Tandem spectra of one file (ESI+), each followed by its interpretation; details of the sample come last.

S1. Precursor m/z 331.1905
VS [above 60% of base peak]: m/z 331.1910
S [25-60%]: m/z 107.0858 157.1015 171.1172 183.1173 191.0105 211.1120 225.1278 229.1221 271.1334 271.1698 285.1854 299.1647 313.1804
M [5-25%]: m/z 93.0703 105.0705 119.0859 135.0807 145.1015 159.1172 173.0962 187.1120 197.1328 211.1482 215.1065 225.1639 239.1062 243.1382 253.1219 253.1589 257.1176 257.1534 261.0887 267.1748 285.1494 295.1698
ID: Composition C20H27O4+; not identified further. Observed at 9.1 min.
Annotated peaks: 93.0703 C7H9+ | 105.0705 C8H9+ | 107.0858 C8H11+ | 119.0859 C9H11+ | 135.0807 C9H11O+ | 157.1015 C12H13+ | 159.1172 C12H15+ | 171.1172 C13H15+ | 183.1173 C14H15+ | 187.1120 C13H15O+ | 197.1328 C15H17+ | 211.1120 C15H15O+ | 211.1482 C16H19+ | 215.1065 C14H15O2+ | 225.1278 C16H17O+ | 225.1639 C17H21+ | 243.1382 C16H19O2+ (loss of C4H8O2) | 253.1589 C18H21O+ (loss of C2H6O3) | 257.1176 C16H17O3+ (loss of C4H10O) | 267.1748 C19H23O+ (loss of CH2O2 + H2O) | 271.1334 C17H19O3+ (loss of C3H8O) | 271.1698 C18H23O2+ (loss of C2H4O2) | 285.1494 C18H21O3+ (loss of C2H6O) | 285.1854 C19H25O2+ (loss of CH2O2) | 295.1698 C20H23O2+ (loss of 2 H2O) | 299.1647 C19H23O3+ (loss of CH4O) | 313.1804 C20H25O3+ (loss of H2O) | 331.1910 precursor

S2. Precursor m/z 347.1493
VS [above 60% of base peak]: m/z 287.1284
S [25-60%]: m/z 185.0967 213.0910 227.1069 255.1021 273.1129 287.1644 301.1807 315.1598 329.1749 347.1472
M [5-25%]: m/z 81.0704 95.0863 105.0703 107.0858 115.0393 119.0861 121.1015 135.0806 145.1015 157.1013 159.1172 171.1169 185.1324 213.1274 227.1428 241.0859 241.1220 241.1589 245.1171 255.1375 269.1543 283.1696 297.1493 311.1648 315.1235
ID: Best ion formula, uncertain: C19H23O6+. This scan alone may not settle the call. Observed at 8.8 min.
Annotated peaks: 81.0704 C6H9+ | 95.0863 C7H11+ | 105.0703 C8H9+ | 107.0858 C8H11+ | 115.0393 C5H7O3+ | 119.0861 C9H11+ | 121.1015 C9H13+ | 135.0806 C9H11O+ | 157.1013 C12H13+ | 159.1172 C12H15+ | 171.1169 C13H15+ | 185.0967 C13H13O+ | 185.1324 C14H17+ | 213.0910 C14H13O2+ | 213.1274 C15H17O+ | 227.1069 C15H15O2+ | 241.0859 C15H13O3+ | 241.1589 C17H21O+ | 255.1021 C16H15O3+ (loss of C3H8O3) | 269.1543 C18H21O2+ (loss of CH2O4) | 273.1129 C16H17O4+ (loss of C3H6O2) | 287.1284 C17H19O4+ (loss of C2H4O2) | 315.1235 C18H19O5+ (loss of CH4O) | 347.1472 precursor

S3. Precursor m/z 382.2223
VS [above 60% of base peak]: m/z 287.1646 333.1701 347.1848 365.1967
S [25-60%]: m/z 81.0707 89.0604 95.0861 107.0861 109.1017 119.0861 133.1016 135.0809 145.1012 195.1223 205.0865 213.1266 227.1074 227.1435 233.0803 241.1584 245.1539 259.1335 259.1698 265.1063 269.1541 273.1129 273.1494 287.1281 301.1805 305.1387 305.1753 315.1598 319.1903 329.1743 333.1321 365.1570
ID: C20H32NO6+; most likely C20H28O6 as [M+NH4]+. No structure assigned. Observed at 9.0 min.
Annotated peaks: 81.0707 C6H9+ | 89.0604 C4H9O2+ | 95.0861 C7H11+ | 107.0861 C8H11+ | 109.1017 C8H13+ | 119.0861 C9H11+ | 133.1016 C10H13+ | 135.0809 C9H11O+ | 205.0865 C12H13O3+ | 245.1539 C16H21O2+ | 259.1698 C17H23O2+ | 269.1541 C18H21O2+ | 273.1494 C17H21O3+ | 287.1281 C17H19O4+ (loss of C3H13NO2) | 287.1646 C18H23O3+ (loss of C2H9NO3) | 301.1805 C19H25O3+ (loss of CH7NO3) | 305.1387 C17H21O5+ (loss of C3H11NO) | 305.1753 C18H25O4+ (loss of C2H7NO2) | 315.1598 C19H23O4+ (loss of CH9NO2) | 319.1903 C19H27O4+ (loss of CH5NO2) | 333.1701 C19H25O5+ (loss of CH7NO) | 365.1967 C20H29O6+ (loss of NH3)

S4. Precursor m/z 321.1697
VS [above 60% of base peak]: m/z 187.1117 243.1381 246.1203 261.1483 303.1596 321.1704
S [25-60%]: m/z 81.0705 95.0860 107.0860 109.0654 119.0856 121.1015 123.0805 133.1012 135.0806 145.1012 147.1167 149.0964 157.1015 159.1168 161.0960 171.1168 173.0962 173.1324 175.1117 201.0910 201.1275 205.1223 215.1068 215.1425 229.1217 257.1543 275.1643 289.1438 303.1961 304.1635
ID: Composition C18H25O5+; not identified further. Observed at 8.9 min.
Annotated peaks: 81.0705 C6H9+ | 95.0860 C7H11+ | 107.0860 C8H11+ | 109.0654 C7H9O+ | 119.0856 C9H11+ | 121.1015 C9H13+ | 123.0805 C8H11O+ | 133.1012 C10H13+ | 135.0806 C9H11O+ | 147.1167 C11H15+ | 149.0964 C10H13O+ | 157.1015 C12H13+ | 159.1168 C12H15+ | 161.0960 C11H13O+ | 171.1168 C13H15+ | 173.1324 C13H17+ | 175.1117 C12H15O+ | 187.1117 C13H15O+ | 201.0910 C13H13O2+ | 201.1275 C14H17O+ | 205.1223 C13H17O2+ | 215.1068 C14H15O2+ | 243.1381 C16H19O2+ (loss of C2H6O3) | 257.1543 C17H21O2+ (loss of CH2O2 + H2O) | 275.1643 C17H23O3+ (loss of CH2O2) | 289.1438 C17H21O4+ (loss of CH4O) | 303.1596 C18H23O4+ (loss of H2O) | 321.1704 precursor

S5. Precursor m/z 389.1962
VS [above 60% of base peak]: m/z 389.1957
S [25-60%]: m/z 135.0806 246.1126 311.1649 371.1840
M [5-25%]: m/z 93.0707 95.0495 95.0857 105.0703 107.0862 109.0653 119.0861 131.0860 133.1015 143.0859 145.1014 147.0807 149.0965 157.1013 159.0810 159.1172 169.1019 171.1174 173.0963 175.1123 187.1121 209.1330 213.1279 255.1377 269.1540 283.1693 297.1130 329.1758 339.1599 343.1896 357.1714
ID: Likely Quassin, COC1=C(C)C2CC(=O)OC3CC4C(C)=CC(OC)C(=O)C4(C)C(C1=O)C32C (C22H28O6, [M+H]+). Observed at 9.0 min.
Candidates for C22H28O6 [M+H]+, with the chance of each: Quassin, COC1=C(C)C2CC(=O)OC3CC4C(C)=CC(OC)C(=O)C4(C)C(C1=O)C32C (75%) | COC1=CC(C)C2CC3OC(=O)C=C4C(C)C5OCOC5C(C43C)C2(C)C1=O (11%) | none of these (14%)
Annotated peaks: 93.0707 C7H9+ | 95.0495 C6H7O+ | 95.0857 C7H11+ | 105.0703 C8H9+ | 107.0862 C8H11+ | 109.0653 C7H9O+ | 119.0861 C9H11+ | 131.0860 C10H11+ | 133.1015 C10H13+ | 135.0806 C9H11O+ | 143.0859 C11H11+ | 147.0807 C10H11O+ | 149.0965 C10H13O+ | 157.1013 C12H13+ | 159.0810 C11H11O+ | 159.1172 C12H15+ | 169.1019 C13H13+ | 171.1174 C13H15+ | 175.1123 C12H15O+ | 187.1121 C13H15O+ | 209.1330 C16H17+ | 213.1279 C15H17O+ | 269.1540 C18H21O2+ | 283.1693 C19H23O2+ | 311.1649 C20H23O3+ (loss of C2H6O3) | 329.1758 C20H25O4+ (loss of C2H4O2) | 339.1599 C21H23O4+ (loss of CH6O2) | 357.1714 C21H25O5+ (loss of CH4O) | 389.1957 precursor

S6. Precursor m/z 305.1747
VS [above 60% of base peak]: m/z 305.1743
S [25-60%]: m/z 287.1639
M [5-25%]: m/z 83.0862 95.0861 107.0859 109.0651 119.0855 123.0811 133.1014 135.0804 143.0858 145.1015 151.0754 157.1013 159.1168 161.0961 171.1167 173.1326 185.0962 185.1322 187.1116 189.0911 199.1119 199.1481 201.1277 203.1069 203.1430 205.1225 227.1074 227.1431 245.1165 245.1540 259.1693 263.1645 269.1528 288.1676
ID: Composition C18H25O4+; not identified further. Observed at 9.1 min.
Annotated peaks: 83.0862 C6H11+ | 95.0861 C7H11+ | 107.0859 C8H11+ | 109.0651 C7H9O+ | 119.0855 C9H11+ | 123.0811 C8H11O+ | 133.1014 C10H13+ | 135.0804 C9H11O+ | 143.0858 C11H11+ | 151.0754 C9H11O2+ | 157.1013 C12H13+ | 159.1168 C12H15+ | 161.0961 C11H13O+ | 171.1167 C13H15+ | 173.1326 C13H17+ | 185.0962 C13H13O+ | 185.1322 C14H17+ | 187.1116 C13H15O+ | 189.0911 C12H13O2+ | 199.1119 C14H15O+ | 199.1481 C15H19+ | 201.1277 C14H17O+ | 203.1069 C13H15O2+ | 203.1430 C14H19O+ | 205.1225 C13H17O2+ | 227.1074 C15H15O2+ (loss of C3H10O2) | 227.1431 C16H19O+ (loss of C2H6O3) | 245.1540 C16H21O2+ (loss of C2H4O2) | 259.1693 C17H23O2+ (loss of CH2O2) | 263.1645 C16H23O3+ (loss of C2H2O) | 305.1743 precursor

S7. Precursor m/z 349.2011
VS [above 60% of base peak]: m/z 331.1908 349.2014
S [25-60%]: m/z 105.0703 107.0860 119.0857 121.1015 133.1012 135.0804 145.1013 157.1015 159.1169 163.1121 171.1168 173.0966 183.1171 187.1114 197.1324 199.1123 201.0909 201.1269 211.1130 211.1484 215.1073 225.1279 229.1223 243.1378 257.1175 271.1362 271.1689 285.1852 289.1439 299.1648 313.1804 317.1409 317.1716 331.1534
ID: C20H29O5+; most likely C20H28O5 as [M+H]+. No structure assigned. Observed at 9.0 min.
Annotated peaks: 105.0703 C8H9+ | 107.0860 C8H11+ | 119.0857 C9H11+ | 121.1015 C9H13+ | 133.1012 C10H13+ | 135.0804 C9H11O+ | 157.1015 C12H13+ | 159.1169 C12H15+ | 163.1121 C11H15O+ | 171.1168 C13H15+ | 183.1171 C14H15+ | 187.1114 C13H15O+ | 197.1324 C15H17+ | 199.1123 C14H15O+ | 201.0909 C13H13O2+ | 211.1484 C16H19+ | 215.1073 C14H15O2+ | 229.1223 C15H17O2+ | 285.1852 C19H25O2+ (loss of CH2O2 + H2O) | 289.1439 C17H21O4+ (loss of C3H8O) | 299.1648 C19H23O3+ (loss of CH6O2) | 313.1804 C20H25O3+ (loss of 2 H2O) | 331.1908 C20H27O4+ (loss of H2O) | 349.2014 precursor

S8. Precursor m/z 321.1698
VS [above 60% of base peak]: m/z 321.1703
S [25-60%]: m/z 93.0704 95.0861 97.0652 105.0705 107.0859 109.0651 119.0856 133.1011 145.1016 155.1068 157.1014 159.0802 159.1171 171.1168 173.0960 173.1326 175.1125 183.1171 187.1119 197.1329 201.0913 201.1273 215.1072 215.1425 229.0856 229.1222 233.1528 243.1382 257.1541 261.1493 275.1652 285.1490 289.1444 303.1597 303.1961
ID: C18H25O5+; most likely C18H24O5 as [M+H]+. No structure assigned. Observed at 9.1 min.
Annotated peaks: 93.0704 C7H9+ | 95.0861 C7H11+ | 97.0652 C6H9O+ | 105.0705 C8H9+ | 107.0859 C8H11+ | 109.0651 C7H9O+ | 119.0856 C9H11+ | 133.1011 C10H13+ | 155.1068 C9H15O2+ | 157.1014 C12H13+ | 159.0802 C11H11O+ | 159.1171 C12H15+ | 171.1168 C13H15+ | 173.1326 C13H17+ | 175.1125 C12H15O+ | 183.1171 C14H15+ | 187.1119 C13H15O+ | 197.1329 C15H17+ | 201.0913 C13H13O2+ | 201.1273 C14H17O+ | 215.1072 C14H15O2+ | 229.1222 C15H17O2+ (loss of C3H8O3) | 243.1382 C16H19O2+ (loss of C2H6O3) | 257.1541 C17H21O2+ (loss of CH2O2 + H2O) | 261.1493 C16H21O3+ (loss of C2H4O2) | 275.1652 C17H23O3+ (loss of CH2O2) | 285.1490 C18H21O3+ (loss of 2 H2O) | 289.1444 C17H21O4+ (loss of CH4O) | 303.1597 C18H23O4+ (loss of H2O) | 321.1703 precursor

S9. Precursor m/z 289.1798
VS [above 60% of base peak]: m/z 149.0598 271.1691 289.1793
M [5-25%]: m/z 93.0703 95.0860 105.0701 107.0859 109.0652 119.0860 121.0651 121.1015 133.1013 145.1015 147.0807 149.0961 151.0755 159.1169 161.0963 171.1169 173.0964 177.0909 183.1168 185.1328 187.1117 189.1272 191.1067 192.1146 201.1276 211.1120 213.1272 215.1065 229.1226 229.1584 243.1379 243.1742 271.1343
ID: C18H25O3+; most likely C18H24O3 as [M+H]+. No structure assigned. Observed at 9.0 min.
Annotated peaks: 93.0703 C7H9+ | 95.0860 C7H11+ | 105.0701 C8H9+ | 107.0859 C8H11+ | 109.0652 C7H9O+ | 119.0860 C9H11+ | 121.0651 C8H9O+ | 121.1015 C9H13+ | 133.1013 C10H13+ | 147.0807 C10H11O+ | 149.0598 C9H9O2+ | 149.0961 C10H13O+ | 151.0755 C9H11O2+ | 159.1169 C12H15+ | 161.0963 C11H13O+ | 171.1169 C13H15+ | 177.0909 C11H13O2+ | 183.1168 C14H15+ | 185.1328 C14H17+ | 187.1117 C13H15O+ | 189.1272 C13H17O+ | 191.1067 C12H15O2+ (loss of C6H10O) | 192.1146 C12H16O2+• | 201.1276 C14H17O+ (loss of C4H8O2) | 211.1120 C15H15O+ (loss of C3H10O2) | 213.1272 C15H17O+ (loss of C3H8O2) | 215.1065 C14H15O2+ (loss of C4H10O) | 229.1226 C15H17O2+ (loss of C3H8O) | 243.1379 C16H19O2+ (loss of C2H6O) | 243.1742 C17H23O+ (loss of CH2O2) | 289.1793 precursor

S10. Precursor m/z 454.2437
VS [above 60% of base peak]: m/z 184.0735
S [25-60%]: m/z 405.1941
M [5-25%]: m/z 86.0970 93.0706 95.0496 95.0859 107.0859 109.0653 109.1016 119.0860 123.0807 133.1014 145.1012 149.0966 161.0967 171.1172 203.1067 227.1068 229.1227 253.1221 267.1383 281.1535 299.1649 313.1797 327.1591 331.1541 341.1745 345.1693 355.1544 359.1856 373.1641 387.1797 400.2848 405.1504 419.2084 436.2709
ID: Mass differences fit H2O + NH3 to 419.2084. Low-mass fragments fit 171.1172 C13H15+, 149.0966 C10H13O+, 133.1014 C10H13+, 123.0807 C8H11O+, 119.0860 C9H11+, 109.1016 C8H13+, 109.0653 C7H9O+, 107.0859 C8H11+, 95.0859 C7H11+, 95.0496 C6H7O+, 93.0706 C7H9+, 86.0970 C5H12N+. Observed at 9.1 min.

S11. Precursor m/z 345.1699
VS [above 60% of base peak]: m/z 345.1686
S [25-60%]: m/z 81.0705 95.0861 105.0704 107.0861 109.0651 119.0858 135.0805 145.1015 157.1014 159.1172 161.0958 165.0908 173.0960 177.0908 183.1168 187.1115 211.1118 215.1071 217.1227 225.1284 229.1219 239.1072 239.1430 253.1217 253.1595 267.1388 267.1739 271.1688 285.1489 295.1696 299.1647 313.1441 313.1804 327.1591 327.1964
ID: Composition C20H25O5+; not identified further. Observed at 9.3 min.
Annotated peaks: 81.0705 C6H9+ | 95.0861 C7H11+ | 105.0704 C8H9+ | 107.0861 C8H11+ | 109.0651 C7H9O+ | 119.0858 C9H11+ | 135.0805 C9H11O+ | 157.1014 C12H13+ | 159.1172 C12H15+ | 161.0958 C11H13O+ | 165.0908 C10H13O2+ | 177.0908 C11H13O2+ | 183.1168 C14H15+ | 187.1115 C13H15O+ | 211.1118 C15H15O+ | 215.1071 C14H15O2+ | 217.1227 C14H17O2+ | 225.1284 C16H17O+ | 239.1072 C16H15O2+ | 239.1430 C17H19O+ | 253.1595 C18H21O+ (loss of C2H4O4) | 267.1388 C18H19O2+ (loss of C2H6O3) | 285.1489 C18H21O3+ (loss of C2H4O2) | 299.1647 C19H23O3+ (loss of CH2O2) | 313.1441 C19H21O4+ (loss of CH4O) | 327.1591 C20H23O4+ (loss of H2O) | 345.1686 precursor

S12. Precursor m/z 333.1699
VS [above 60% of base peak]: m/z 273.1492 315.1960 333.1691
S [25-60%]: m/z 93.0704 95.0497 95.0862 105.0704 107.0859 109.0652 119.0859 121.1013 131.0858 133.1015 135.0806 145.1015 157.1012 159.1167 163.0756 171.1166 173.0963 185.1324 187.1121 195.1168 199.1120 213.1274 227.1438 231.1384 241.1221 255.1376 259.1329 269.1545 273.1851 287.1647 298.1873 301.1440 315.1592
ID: Composition C19H25O5+; not identified further. Observed at 9.1 min.
Annotated peaks: 93.0704 C7H9+ | 95.0497 C6H7O+ | 95.0862 C7H11+ | 105.0704 C8H9+ | 107.0859 C8H11+ | 109.0652 C7H9O+ | 119.0859 C9H11+ | 121.1013 C9H13+ | 131.0858 C10H11+ | 133.1015 C10H13+ | 135.0806 C9H11O+ | 157.1012 C12H13+ | 159.1167 C12H15+ | 163.0756 C10H11O2+ | 171.1166 C13H15+ | 185.1324 C14H17+ | 187.1121 C13H15O+ | 195.1168 C15H15+ | 199.1120 C14H15O+ | 213.1274 C15H17O+ | 227.1438 C16H19O+ | 231.1384 C15H19O2+ | 259.1329 C16H19O3+ (loss of C3H6O2) | 269.1545 C18H21O2+ (loss of CH2O2 + H2O) | 273.1492 C17H21O3+ (loss of C2H4O2) | 287.1647 C18H23O3+ (loss of CH2O2) | 301.1440 C18H21O4+ (loss of CH4O) | 315.1592 C19H23O4+ (loss of H2O) | 333.1691 precursor

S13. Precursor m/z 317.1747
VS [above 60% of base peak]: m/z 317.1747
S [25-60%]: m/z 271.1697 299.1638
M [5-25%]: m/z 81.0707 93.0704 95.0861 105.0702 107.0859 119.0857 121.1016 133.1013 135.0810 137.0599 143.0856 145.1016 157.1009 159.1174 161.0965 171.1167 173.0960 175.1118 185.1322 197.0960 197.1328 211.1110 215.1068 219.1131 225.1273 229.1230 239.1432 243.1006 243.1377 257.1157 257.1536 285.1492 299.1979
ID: C19H25O4+; most likely C19H24O4 as [M+H]+. No structure assigned. Observed at 9.1 min.
Annotated peaks: 81.0707 C6H9+ | 93.0704 C7H9+ | 95.0861 C7H11+ | 105.0702 C8H9+ | 107.0859 C8H11+ | 119.0857 C9H11+ | 121.1016 C9H13+ | 133.1013 C10H13+ | 135.0810 C9H11O+ | 137.0599 C8H9O2+ | 143.0856 C11H11+ | 157.1009 C12H13+ | 159.1174 C12H15+ | 161.0965 C11H13O+ | 171.1167 C13H15+ | 175.1118 C12H15O+ | 185.1322 C14H17+ | 197.0960 C14H13O+ | 197.1328 C15H17+ | 215.1068 C14H15O2+ | 225.1273 C16H17O+ (loss of C3H8O3) | 229.1230 C15H17O2+ (loss of C4H8O2) | 239.1432 C17H19O+ (loss of C2H6O3) | 257.1536 C17H21O2+ (loss of C2H4O2) | 271.1697 C18H23O2+ (loss of CH2O2) | 285.1492 C18H21O3+ (loss of CH4O) | 317.1747 precursor

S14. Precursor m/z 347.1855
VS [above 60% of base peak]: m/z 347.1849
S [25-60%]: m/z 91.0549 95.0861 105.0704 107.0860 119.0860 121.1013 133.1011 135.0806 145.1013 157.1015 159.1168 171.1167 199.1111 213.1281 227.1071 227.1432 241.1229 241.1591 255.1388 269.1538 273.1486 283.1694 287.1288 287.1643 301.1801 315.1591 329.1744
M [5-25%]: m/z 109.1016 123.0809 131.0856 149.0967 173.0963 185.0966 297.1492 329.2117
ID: Composition C20H27O5+; not identified further. Observed at 9.3 min.
Annotated peaks: 91.0549 C7H7+ | 95.0861 C7H11+ | 105.0704 C8H9+ | 107.0860 C8H11+ | 109.1016 C8H13+ | 119.0860 C9H11+ | 121.1013 C9H13+ | 123.0809 C8H11O+ | 131.0856 C10H11+ | 133.1011 C10H13+ | 135.0806 C9H11O+ | 149.0967 C10H13O+ | 157.1015 C12H13+ | 159.1168 C12H15+ | 171.1167 C13H15+ | 185.0966 C13H13O+ | 213.1281 C15H17O+ | 227.1071 C15H15O2+ | 227.1432 C16H19O+ | 241.1229 C16H17O2+ | 241.1591 C17H21O+ | 255.1388 C17H19O2+ (loss of C3H8O3) | 269.1538 C18H21O2+ (loss of C2H6O3) | 273.1486 C17H21O3+ (loss of C3H6O2) | 283.1694 C19H23O2+ (loss of CH2O2 + H2O) | 287.1288 C17H19O4+ (loss of C3H8O) | 287.1643 C18H23O3+ (loss of C2H4O2) | 297.1492 C19H21O3+ (loss of CH6O2) | 301.1801 C19H25O3+ (loss of CH2O2) | 315.1591 C19H23O4+ (loss of CH4O) | 347.1849 precursor

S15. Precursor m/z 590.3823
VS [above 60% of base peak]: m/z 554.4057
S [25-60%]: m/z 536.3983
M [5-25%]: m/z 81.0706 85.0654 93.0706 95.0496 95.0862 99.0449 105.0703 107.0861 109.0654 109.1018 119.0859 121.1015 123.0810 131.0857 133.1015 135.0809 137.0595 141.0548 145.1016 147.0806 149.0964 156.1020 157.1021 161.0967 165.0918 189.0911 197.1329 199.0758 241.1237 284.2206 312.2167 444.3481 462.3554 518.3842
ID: Low-mass fragments fit 165.0918 C10H13O2+, 157.1021 C12H13+, 149.0964 C10H13O+, 141.0548 C7H9O3+, 135.0809 C9H11O+, 133.1015 C10H13+, 131.0857 C10H11+, 123.0810 C8H11O+, 121.1015 C9H13+, 119.0859 C9H11+, 109.1018 C8H13+, 109.0654 C7H9O+, 107.0861 C8H11+, 105.0703 C8H9+, 99.0449 C5H7O2+, 95.0862 C7H11+, 95.0496 C6H7O+, 93.0706 C7H9+, 85.0654 C5H9O+, 81.0706 C6H9+. Observed at 8.8 min.

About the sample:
Source given for the study: environmental samples
Instrument: Q Exactive
Study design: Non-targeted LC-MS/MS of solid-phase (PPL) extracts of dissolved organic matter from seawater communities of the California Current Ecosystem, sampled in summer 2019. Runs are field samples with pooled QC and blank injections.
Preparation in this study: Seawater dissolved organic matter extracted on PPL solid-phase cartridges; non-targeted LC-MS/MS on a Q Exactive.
Extract: PPL solid-phase extraction
Material: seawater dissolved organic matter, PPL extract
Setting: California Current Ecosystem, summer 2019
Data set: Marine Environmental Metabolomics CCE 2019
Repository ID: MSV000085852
